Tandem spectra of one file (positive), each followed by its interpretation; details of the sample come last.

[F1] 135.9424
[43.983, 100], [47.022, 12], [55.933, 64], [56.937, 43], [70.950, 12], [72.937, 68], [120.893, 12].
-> Reads as inorganic or metal-containing ion. Confidence 0.65. It comes off at 21.8 min. Collision energy 20.

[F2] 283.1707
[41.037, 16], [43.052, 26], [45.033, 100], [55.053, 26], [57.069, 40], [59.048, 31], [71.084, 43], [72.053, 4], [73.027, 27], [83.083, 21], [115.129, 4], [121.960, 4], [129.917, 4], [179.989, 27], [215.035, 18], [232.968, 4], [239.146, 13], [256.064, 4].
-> Fragments with one fitting formula: 73.027 C3H5O2+, 71.084 C5H11+, 59.048 C3H7O+, 57.069 C4H9+, 55.053 C4H7+, 45.033 C2H5O+, 43.052 C3H7+, 41.037 C3H5+. Ranked ion formulas (unconfirmed): C12H27O7+ 0.26; C16H27O2S+ 0.18; C19H23O2+ 0.12. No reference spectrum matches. It comes off at 21.8 min. Collision energy 20.

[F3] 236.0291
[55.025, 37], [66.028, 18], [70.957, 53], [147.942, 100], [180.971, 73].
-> Reads as inorganic or metal-containing ion. Confidence 0.65. It comes off at 21.8 min. Collision energy 20.

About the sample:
Source: Homo sapiens
Acquired on: Bruker TIMS tof MS
Sample metadata: material: urine; extract: untreated raw urine; chromatography: Reversed phase; Bruker Intensity Solo 1.8 C18-2 (2.1 × 100 mm 1.8 μm 90 Å); sample source: Urine; factor: Metabolite peak Area
Project: Evaluation of FASP protocol for a mass spectrometry based multiomics analysis of urine sample
Accession: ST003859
